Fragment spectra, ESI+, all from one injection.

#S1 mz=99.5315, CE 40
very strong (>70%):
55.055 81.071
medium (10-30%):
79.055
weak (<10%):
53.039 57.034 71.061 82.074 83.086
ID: No formula scored well. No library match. The spectrum may be mixed. Eluted at 352 s.

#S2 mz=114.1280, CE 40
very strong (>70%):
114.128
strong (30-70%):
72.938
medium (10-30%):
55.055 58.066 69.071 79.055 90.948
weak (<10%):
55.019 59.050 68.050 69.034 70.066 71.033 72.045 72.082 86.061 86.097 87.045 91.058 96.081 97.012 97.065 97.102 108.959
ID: Ion formula probably C7H16N+. The spectrum may be mixed. Eluted at 352 s.

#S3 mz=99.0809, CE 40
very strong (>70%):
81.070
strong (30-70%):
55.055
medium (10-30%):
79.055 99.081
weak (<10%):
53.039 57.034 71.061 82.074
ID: C6H11O+; most likely C6H10O as [M+H]+. No structure assigned. The spectrum may be mixed. Eluted at 349 s.
Structure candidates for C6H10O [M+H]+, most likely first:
  Cyclohexanone, O=C1CCCCC1 0.18
  3-methylcyclopentanone, CC1CCC(=O)C1 0.08
  4-hexen-3-one, CC=CC(=O)CC 0.07
  none of these 0.67
Annotated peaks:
  m/z 99.081 C6H11O+ (precursor)
  m/z 81.070 C6H9+ loss of H2O
  m/z 55.055 C4H7+ loss of C2H4O
  m/z 53.039 C4H5+ loss of C2H6O

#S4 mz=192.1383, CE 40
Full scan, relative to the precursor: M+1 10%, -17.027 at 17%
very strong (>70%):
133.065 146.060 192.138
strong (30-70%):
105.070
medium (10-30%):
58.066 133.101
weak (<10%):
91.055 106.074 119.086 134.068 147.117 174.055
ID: Tentatively (4-acetylphenyl)methyl-trimethylazanium, CC(=O)c1ccc(C[N+](C)(C)C)cc1 or a related isomer (C12H18NO, [M]+). Eluted at 355 s.
Structure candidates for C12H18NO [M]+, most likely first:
  (4-acetylphenyl)methyl-trimethylazanium, CC(=O)c1ccc(C[N+](C)(C)C)cc1 0.43
  none of these 0.57
Annotated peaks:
  m/z 192.138 C12H18NO+ (precursor)
  m/z 147.117 C11H15+ loss of CH3NO
  m/z 133.101 C10H13+ loss of C2H5NO
  m/z 133.065 C9H9O+ loss of C3H9N
  m/z 119.086 C9H11+ loss of C3H7NO
  m/z 105.070 C8H9+ loss of C4H9NO
  m/z 58.066 C3H8N+

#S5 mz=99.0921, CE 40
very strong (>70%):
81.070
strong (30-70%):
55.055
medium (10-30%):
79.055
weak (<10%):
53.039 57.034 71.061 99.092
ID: Fragments with one fitting formula: 55.055 C4H7+. No formula scored well. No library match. The spectrum may be mixed. Eluted at 355 s.

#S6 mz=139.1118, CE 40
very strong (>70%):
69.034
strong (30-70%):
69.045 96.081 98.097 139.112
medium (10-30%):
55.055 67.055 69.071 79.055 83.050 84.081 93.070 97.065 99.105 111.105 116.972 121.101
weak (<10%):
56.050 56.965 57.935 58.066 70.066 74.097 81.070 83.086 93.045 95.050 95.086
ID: Fragments with one fitting formula: 121.101 C9H13+, 98.097 C6H12N+, 97.065 C6H9O+, 96.081 C6H10N+, 95.086 C7H11+, 95.050 C6H7O+, 93.070 C7H9+, 84.081 C5H10N+, 83.086 C6H11+, 83.050 C5H7O+, 81.070 C6H9+, 79.055 C6H7+, 70.066 C4H8N+, 69.071 C5H9+, 69.045 C3H5N2+, 69.034 C4H5O+, 67.055 C5H7+, 55.055 C4H7+. No formula scored well. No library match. The spectrum may be mixed. Eluted at 348 s.

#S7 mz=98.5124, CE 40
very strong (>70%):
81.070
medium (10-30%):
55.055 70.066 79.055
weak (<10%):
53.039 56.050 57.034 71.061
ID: No formula scored well. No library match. The spectrum may be mixed. Eluted at 353 s.

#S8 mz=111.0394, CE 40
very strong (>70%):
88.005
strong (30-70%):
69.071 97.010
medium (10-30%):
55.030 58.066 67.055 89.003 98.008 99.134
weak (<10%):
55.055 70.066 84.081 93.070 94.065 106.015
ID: No formula scored well. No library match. The spectrum may be mixed. Eluted at 349 s.

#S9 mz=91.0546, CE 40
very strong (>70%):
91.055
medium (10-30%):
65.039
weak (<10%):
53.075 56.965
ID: Ion formula probably C7H7+. This scan alone may not settle the call. The spectrum may be mixed. Eluted at 358 s.
Annotated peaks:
  m/z 91.055 C7H7+ (precursor)
  m/z 65.039 C5H5+ loss of C2H2

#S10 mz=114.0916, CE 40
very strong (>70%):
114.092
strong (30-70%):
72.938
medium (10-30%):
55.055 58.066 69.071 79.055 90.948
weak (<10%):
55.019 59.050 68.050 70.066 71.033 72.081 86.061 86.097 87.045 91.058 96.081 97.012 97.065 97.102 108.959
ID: C6H12NO+; most likely C6H11NO as [M+H]+. No structure assigned. The spectrum may be mixed. Eluted at 351 s.
Structure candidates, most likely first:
  Caprolactam, OC1=NCCCCC1 as [M+H]+ 0.12
  Aminocaproic acid, NCCCCCC(=O)O as [M+H-H2O]+ 0.04
  Leucine, CC(C)CC(N)C(=O)O as [M+H-H2O]+ 0.04
  3-iminohexan-2-one, CCCC(=N)C(C)=O as [M+H]+ 0.03
  none of these 0.77
Annotated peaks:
  m/z 114.092 C6H12NO+ (precursor)
  m/z 97.065 C6H9O+ loss of NH3
  m/z 96.081 C6H10N+ loss of H2O
  m/z 86.097 C5H12N+ loss of CO
  m/z 86.061 C4H8NO+ loss of C2H4
  m/z 79.055 C6H7+ loss of H2O + NH3
  m/z 72.081 C4H10N+ loss of C2H2O
  m/z 70.066 C4H8N+ loss of C2H4O
  m/z 69.071 C5H9+ loss of CH3NO
  m/z 68.050 C4H6N+ loss of C2H6O
  m/z 59.050 C3H7O+ loss of C3H5N
  m/z 58.066 C3H8N+ loss of C3H4O
  m/z 55.055 C4H7+ loss of C2H5NO
  m/z 55.019 C3H3O+ loss of C3H9N

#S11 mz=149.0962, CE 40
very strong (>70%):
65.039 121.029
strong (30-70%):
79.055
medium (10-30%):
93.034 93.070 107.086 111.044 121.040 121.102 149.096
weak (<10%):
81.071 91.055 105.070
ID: The ion is C10H13O+. The spectrum may be mixed. Eluted at 345 s.
Structure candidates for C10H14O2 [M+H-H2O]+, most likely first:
  4-butoxyphenol, CCCCOc1ccc(O)cc1 0.30
  none of these 0.70
Annotated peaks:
  m/z 149.096 C10H13O+ (precursor)
  m/z 121.102 C9H13+ loss of CO
  m/z 107.086 C8H11+ loss of C2H2O
  m/z 105.070 C8H9+ loss of C2H4O
  m/z 93.070 C7H9+ loss of C3H4O
  m/z 93.034 C6H5O+ loss of C4H8
  m/z 91.055 C7H7+ loss of C3H6O
  m/z 81.071 C6H9+ loss of C4H4O
  m/z 79.055 C6H7+ loss of C4H6O
  m/z 65.039 C5H5+ loss of C5H8O

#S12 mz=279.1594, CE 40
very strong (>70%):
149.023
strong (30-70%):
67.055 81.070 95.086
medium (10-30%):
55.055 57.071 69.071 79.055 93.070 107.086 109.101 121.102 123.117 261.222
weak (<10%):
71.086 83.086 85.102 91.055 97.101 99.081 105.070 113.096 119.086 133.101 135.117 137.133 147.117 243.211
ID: Tentatively Dibutyl phthalate, CCCCOC(=O)c1ccccc1C(=O)OCCCC or a related isomer (C16H22O4, [M+H]+). Likely class: Benzene and substituted derivatives. The spectrum may be mixed. Eluted at 345 s.
Structure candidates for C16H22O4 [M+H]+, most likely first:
  Dibutyl phthalate, CCCCOC(=O)c1ccccc1C(=O)OCCCC 0.65
  Diisobutyl phthalate, CC(C)COC(=O)c1ccccc1C(=O)OCC(C)C 0.06
  none of these 0.29
Annotated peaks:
  m/z 149.023 C8H5O3+
  m/z 147.117 C11H15+
  m/z 137.133 C10H17+
  m/z 135.117 C10H15+
  m/z 133.101 C10H13+
  m/z 123.117 C9H15+
  m/z 121.102 C9H13+
  m/z 119.086 C9H11+
  m/z 113.096 C7H13O+
  m/z 109.101 C8H13+
  m/z 107.086 C8H11+
  m/z 105.070 C8H9+
  m/z 99.081 C6H11O+
  m/z 97.101 C7H13+
  m/z 95.086 C7H11+
  m/z 93.070 C7H9+
  m/z 91.055 C7H7+
  m/z 85.102 C6H13+
  m/z 83.086 C6H11+
  m/z 81.070 C6H9+
  m/z 79.055 C6H7+
  m/z 71.086 C5H11+
  m/z 69.071 C5H9+
  m/z 67.055 C5H7+
  m/z 57.071 C4H9+
  m/z 55.055 C4H7+

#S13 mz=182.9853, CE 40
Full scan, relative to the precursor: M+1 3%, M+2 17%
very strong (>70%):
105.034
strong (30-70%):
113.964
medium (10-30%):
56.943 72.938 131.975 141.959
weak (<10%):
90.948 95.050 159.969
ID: Likely inorganic or metal-containing ion. Eluted at 354 s.

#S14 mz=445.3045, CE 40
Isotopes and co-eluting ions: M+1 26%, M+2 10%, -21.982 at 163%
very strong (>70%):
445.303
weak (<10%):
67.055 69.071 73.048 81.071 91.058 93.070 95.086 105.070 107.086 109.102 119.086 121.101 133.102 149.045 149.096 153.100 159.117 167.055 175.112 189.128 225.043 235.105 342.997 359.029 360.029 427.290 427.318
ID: The ion is C24H42N2NaO4+. This ion alone may not settle the call. Eluted at 345 s.
Annotated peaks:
  m/z 445.303 C24H42N2NaO4+ (precursor)
  m/z 235.105 C10H16N2NaO3+
  m/z 189.128 C13H17O+
  m/z 175.112 C12H15O+
  m/z 159.117 C12H15+
  m/z 153.100 C6H14N2NaO+
  m/z 149.096 C10H13O+
  m/z 133.102 C10H13+
  m/z 121.101 C9H13+
  m/z 119.086 C9H11+
  m/z 109.102 C8H13+
  m/z 107.086 C8H11+
  m/z 105.070 C8H9+
  m/z 95.086 C7H11+
  m/z 93.070 C7H9+
  m/z 81.071 C6H9+
  m/z 69.071 C5H9+
  m/z 67.055 C5H7+

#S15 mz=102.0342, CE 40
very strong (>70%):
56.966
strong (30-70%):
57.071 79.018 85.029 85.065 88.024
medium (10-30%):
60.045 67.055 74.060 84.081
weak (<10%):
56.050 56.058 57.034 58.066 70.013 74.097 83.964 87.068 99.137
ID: No formula scored well. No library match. Eluted at 352 s.

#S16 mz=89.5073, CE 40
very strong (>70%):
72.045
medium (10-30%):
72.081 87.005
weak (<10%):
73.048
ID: No formula scored well. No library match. The spectrum may be mixed. Eluted at 347 s.

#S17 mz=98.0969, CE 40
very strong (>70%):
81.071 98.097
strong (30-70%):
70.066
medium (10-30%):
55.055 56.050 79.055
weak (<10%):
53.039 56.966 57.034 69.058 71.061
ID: C6H12N+; most likely C6H11N as [M+H]+. No structure assigned. The spectrum may be mixed. Eluted at 354 s.
Annotated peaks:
  m/z 98.097 C6H12N+ (precursor)
  m/z 81.071 C6H9+ loss of NH3
  m/z 70.066 C4H8N+ loss of C2H4
  m/z 56.050 C3H6N+ loss of C3H6
  m/z 55.055 C4H7+ loss of C2H5N
  m/z 53.039 C4H5+ loss of C2H7N

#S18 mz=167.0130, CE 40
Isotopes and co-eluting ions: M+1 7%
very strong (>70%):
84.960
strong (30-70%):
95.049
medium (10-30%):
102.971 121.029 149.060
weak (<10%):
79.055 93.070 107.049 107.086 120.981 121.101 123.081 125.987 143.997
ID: Likely inorganic or metal-containing ion. Eluted at 352 s.

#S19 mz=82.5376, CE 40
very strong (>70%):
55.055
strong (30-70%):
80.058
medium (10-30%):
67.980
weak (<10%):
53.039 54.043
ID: No formula scored well. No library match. The spectrum may be mixed. Eluted at 347 s.

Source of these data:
Organism: Mus musculus
MS platform: ABI Sciex 5600 TripleTOF
Run details: material: Feces; treatment: ovariectomy plus saline injection; sample source: feces
Title: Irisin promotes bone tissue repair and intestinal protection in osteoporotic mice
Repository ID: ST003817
